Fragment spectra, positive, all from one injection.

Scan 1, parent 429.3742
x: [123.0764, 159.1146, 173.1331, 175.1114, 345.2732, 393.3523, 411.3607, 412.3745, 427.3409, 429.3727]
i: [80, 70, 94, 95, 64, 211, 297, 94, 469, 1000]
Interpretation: Ion formula probably C29H49O2+. tR 329 s.

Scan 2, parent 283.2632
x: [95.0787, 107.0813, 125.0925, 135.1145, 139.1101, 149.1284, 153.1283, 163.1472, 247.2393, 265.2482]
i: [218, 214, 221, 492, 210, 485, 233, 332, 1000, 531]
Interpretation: Composition C18H35O2+; not identified further. Much of the strong signal is not assigned to this ion. tR 331 s.

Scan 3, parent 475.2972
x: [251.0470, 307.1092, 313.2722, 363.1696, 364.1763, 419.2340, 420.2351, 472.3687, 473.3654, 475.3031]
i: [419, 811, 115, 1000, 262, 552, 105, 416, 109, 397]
assignment: [null, "C16H20O4P+", null, "C20H28O4P+", null, "C24H36O4P+", null, null, null, null]
Interpretation: Tentatively bis(2,4-ditert-butylphenyl) hydrogen phosphate, CC(C)(C)c1ccc(OP(=O)(O)Oc2ccc(C(C)(C)C)cc2C(C)(C)C)c(C(C)(C)C)c1 (C28H43O4P, [M+H]+). tR 332 s.
Structure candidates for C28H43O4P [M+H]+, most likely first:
  bis(2,4-ditert-butylphenyl) hydrogen phosphate, CC(C)(C)c1ccc(OP(=O)(O)Oc2ccc(C(C)(C)C)cc2C(C)(C)C)c(C(C)(C)C)c1: 56%
  bis(3,5-ditert-butylphenyl) hydrogen phosphate, CC(C)(C)c1cc(OP(=O)(O)Oc2cc(C(C)(C)C)cc(C(C)(C)C)c2)cc(C(C)(C)C)c1: 4%
  something else: 40%

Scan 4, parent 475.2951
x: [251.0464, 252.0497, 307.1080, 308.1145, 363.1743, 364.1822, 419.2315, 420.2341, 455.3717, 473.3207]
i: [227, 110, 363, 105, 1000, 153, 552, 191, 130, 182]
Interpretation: Composition C28H44O4P+; not identified further. A better scan would help confirm this. tR 333 s.

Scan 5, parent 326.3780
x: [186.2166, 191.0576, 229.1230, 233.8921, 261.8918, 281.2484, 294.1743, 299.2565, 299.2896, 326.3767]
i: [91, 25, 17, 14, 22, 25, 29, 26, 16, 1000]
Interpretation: Ion formula probably C22H48N+. tR 333 s.

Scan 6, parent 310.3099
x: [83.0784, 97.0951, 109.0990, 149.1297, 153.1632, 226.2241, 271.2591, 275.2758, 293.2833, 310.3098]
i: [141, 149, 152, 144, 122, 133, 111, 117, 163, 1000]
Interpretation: Ion formula probably C20H40NO+. tR 334 s.

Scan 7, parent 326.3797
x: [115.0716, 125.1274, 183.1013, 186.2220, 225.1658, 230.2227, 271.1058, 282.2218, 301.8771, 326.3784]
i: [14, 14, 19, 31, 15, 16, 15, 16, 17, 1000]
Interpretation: Ion formula probably C22H48N+. A better scan would help confirm this. tR 334 s.

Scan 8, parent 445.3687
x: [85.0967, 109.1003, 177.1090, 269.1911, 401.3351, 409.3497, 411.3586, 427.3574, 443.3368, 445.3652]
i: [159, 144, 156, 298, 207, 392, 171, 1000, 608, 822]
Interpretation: Ion formula probably C29H49O3+. tR 335 s.

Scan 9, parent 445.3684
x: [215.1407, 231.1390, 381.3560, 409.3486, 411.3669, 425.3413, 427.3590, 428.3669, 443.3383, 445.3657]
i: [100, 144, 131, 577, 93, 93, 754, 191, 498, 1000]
assignment: ["C15H19O+", "C15H19O2+", null, "C29H45O+", null, null, "C29H47O2+", null, null, "C29H49O3+ precursor"]
Interpretation: Ion formula probably C29H49O3+. tR 336 s.
Structure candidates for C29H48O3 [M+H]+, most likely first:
  CCC(CCC(C)C1CCC2C1(C)CCC1C23C=CC2(CC(O)CCC12C)OO3)C(C)C: 13%
  CC(=O)CC(C)CCCC(C)C1CCC2C3CC4OC45CC(O)CCC5(C)C3CCC12C: 3%
  something else: 84%

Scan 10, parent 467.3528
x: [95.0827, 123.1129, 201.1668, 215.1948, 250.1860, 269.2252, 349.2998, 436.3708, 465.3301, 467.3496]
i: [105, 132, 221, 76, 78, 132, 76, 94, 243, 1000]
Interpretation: Ion formula probably C31H47O3+. A better scan would help confirm this. tR 336 s.

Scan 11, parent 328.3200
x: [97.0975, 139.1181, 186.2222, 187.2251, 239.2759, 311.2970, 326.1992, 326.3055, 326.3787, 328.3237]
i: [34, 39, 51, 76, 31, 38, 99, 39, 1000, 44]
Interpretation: Ion formula probably C20H42NO2+. A better scan would help confirm this. Much of the strong signal is not assigned to this ion. tR 336 s.

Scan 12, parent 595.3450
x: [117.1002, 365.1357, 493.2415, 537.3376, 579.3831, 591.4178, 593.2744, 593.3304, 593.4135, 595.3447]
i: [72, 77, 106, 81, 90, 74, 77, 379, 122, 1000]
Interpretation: Ion formula probably C30H52NaO10+. Another ion of the same compound would help confirm this. tR 337 s.

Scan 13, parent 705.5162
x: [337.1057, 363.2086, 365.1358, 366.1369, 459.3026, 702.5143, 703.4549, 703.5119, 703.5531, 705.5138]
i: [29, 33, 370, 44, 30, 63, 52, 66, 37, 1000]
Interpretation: Ion formula probably C36H74NaO11+. Another ion of the same compound would help confirm this. tR 338 s.

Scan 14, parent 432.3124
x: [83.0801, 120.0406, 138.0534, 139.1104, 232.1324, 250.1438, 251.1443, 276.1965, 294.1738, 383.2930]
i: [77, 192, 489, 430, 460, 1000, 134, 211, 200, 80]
assignment: [null, null, "C7H8NO2+", "C9H15O+", "C14H18NO2+", "C14H20NO3+", null, "C17H26NO2+", null, null]
Interpretation: Ion formula probably C26H42NO4+. A better scan would help confirm this. tR 338 s.

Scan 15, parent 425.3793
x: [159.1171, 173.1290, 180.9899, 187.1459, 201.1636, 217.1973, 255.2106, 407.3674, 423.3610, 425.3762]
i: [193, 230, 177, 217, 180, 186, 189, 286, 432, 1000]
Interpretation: Ion formula probably C30H49O+. tR 338 s.

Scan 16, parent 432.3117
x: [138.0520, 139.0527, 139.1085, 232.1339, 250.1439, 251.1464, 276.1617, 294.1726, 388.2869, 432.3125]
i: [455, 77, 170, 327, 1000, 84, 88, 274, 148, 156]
assignment: [null, null, null, "C14H18NO2+", "C14H20NO3+", null, null, null, "C24H38NO3+", "C26H42NO4+ precursor"]
Interpretation: Ion formula probably C26H42NO4+. A better scan would help confirm this. tR 339 s.

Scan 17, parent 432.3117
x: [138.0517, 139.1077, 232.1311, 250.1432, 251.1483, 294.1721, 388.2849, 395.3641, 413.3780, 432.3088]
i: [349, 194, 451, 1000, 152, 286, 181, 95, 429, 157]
assignment: [null, null, "C14H18NO2+", "C14H20NO3+", null, null, "C24H38NO3+", null, null, "C26H42NO4+ precursor"]
Interpretation: Ion formula probably C26H42NO4+. A better scan would help confirm this. tR 339 s.

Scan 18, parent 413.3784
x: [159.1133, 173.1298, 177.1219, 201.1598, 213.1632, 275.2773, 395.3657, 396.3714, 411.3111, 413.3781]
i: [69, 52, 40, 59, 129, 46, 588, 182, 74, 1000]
assignment: [null, null, null, null, "C16H21+", null, "C29H47+", null, null, "C29H49O+ precursor"]
Interpretation: C29H49O+; most likely C29H48O as [M+H]+. No structure assigned. tR 340 s.
Structure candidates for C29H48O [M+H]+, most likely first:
  4,4-dimethyl-8,14-cholestadien-3beta-ol, CC(C)CCCC(C)C1CC=C2C3=C(CCC21C)C1(C)CCC(O)C(C)(C)C1CC3: 21%
  CC(C)CCCC(C)C1CCC2C3=CC=C4CCC(O)CCC4(C)C(CCC21C)C3: 4%
  something else: 75%

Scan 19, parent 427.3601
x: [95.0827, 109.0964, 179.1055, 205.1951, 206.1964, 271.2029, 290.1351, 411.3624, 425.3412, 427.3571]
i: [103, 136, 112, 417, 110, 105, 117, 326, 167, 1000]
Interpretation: Ion formula probably C29H47O2+. A better scan would help confirm this. tR 342 s.

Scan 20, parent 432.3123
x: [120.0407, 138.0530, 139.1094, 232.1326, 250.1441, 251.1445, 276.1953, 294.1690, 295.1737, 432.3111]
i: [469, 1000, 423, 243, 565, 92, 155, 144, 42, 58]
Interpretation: Formula candidates: C26H42NO4+ (77% of fragment height); C23H46NO4S+ (74% of fragment height). tR 343 s.

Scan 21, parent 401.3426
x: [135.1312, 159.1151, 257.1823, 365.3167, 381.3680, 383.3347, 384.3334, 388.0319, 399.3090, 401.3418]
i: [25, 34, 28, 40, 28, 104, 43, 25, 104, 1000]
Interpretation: Ion formula probably C27H45O2+. tR 348 s.

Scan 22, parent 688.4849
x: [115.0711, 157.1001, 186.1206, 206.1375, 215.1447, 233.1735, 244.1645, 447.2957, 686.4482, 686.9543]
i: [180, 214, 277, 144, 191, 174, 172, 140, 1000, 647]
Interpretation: Ion formula probably C33H70NO13+. The call may need more than this one scan. Much of the strong signal is not assigned to this ion. tR 348 s.

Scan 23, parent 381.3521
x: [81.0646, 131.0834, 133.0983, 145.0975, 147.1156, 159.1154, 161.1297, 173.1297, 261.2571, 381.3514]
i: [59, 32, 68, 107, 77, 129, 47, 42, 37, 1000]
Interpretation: Ion formula probably C28H45+. A better scan would help confirm this. tR 350 s.

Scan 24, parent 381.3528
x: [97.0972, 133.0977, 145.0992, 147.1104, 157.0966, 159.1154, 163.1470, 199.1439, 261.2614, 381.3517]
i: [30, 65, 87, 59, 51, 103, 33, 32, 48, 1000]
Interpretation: Ion formula probably C28H45+. A better scan would help confirm this. tR 351 s.

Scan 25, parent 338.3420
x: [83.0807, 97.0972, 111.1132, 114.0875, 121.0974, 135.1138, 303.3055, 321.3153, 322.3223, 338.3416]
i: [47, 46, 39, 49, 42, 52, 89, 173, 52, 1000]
assignment: [null, null, null, null, null, null, "C22H39+", "C22H41O+", null, "C22H44NO+ precursor"]
Interpretation: Likely the lipid FA 22:1 amide (C22H43NO, [M+H]+). A better scan would help confirm this. tR 355 s.

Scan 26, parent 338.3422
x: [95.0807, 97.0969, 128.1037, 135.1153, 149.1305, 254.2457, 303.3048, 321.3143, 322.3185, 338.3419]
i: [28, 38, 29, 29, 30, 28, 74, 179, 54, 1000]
assignment: [null, null, null, "C10H15+", "C11H17+", "C16H32NO+", "C22H39+", "C22H41O+", null, "C22H44NO+ precursor"]
Interpretation: A weak lead: FA 22:1 amide, C22H43NO, [M+H]+. A better scan would help confirm this. tR 356 s.

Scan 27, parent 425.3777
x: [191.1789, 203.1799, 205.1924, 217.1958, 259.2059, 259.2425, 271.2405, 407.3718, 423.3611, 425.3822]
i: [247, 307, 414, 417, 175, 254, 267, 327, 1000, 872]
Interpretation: Formula candidates: C30H49O+ (78% of fragment height). Under C30H49O+: main product ions: 271.2405 C20H31+, 259.2425 C19H31+, 259.2059 C18H27O+, 217.1958 C16H25+, 205.1924 C15H25+, 203.1799 C15H23+, 191.1789 C14H23+. tR 356 s.

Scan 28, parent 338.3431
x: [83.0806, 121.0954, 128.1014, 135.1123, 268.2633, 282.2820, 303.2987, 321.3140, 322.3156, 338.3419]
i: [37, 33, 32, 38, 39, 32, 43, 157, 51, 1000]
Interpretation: Composition C22H44NO+; not identified further. A better scan would help confirm this. tR 357 s.

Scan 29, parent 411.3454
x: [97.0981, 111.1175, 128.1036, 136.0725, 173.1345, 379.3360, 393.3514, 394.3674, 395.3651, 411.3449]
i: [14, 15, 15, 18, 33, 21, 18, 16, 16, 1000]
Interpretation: Ion formula probably C23H48NaO4+. Another ion of the same compound would help confirm this. tR 357 s.

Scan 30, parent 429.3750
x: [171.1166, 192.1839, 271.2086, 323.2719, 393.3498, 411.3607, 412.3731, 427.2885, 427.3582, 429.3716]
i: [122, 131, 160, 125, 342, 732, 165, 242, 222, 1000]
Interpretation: Ion formula probably C29H49O2+. tR 358 s.

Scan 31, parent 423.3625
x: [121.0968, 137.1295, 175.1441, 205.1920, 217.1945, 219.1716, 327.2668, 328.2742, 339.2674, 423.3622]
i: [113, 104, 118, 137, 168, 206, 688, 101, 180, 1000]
assignment: [null, null, null, "C15H25+", "C16H25+", "C15H23O+", "C23H35O+", null, "C24H35O+", "C30H47O+ precursor"]
Interpretation: C30H47O+; most likely C30H46O as [M+H]+. No structure assigned. tR 358 s.

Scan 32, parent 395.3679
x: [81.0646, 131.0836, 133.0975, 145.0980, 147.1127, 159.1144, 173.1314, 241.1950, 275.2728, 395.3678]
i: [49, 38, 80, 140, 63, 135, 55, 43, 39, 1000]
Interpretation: Ion formula probably C29H47+. tR 359 s.

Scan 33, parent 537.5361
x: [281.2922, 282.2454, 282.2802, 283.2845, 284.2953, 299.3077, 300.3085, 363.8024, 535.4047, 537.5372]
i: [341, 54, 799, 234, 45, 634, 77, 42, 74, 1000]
assignment: ["C18H37N2+", null, "C18H36NO+", null, "C18H38NO+", null, null, null, null, "C34H69N2O2+ precursor"]
Interpretation: [M+H]+ of C34H68N2O2; a weak lead is N-[2-(hexadecanoylamino)ethyl]hexadecanamide, CCCCCCCCCCCCCCCC(=O)NCCNC(=O)CCCCCCCCCCCCCCC or something close to it. Class: Fatty Acyls. A better scan would help confirm this. tR 360 s.
Structure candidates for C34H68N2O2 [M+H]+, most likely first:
  N-[2-(hexadecanoylamino)ethyl]hexadecanamide, CCCCCCCCCCCCCCCC(=O)NCCNC(=O)CCCCCCCCCCCCCCC: 62%
  something else: 38%

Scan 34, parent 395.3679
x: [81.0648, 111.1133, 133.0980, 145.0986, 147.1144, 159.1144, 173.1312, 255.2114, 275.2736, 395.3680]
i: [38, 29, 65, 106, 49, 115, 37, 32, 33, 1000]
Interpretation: Ion formula probably C29H47+. tR 360 s.

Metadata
Sample origin: Homo sapiens
MS platform: maXis
Study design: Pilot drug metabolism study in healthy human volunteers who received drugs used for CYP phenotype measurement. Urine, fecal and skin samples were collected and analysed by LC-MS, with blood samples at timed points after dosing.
Clinical group: healthy
Material: skin
Study: DrugMetabolism
Accession: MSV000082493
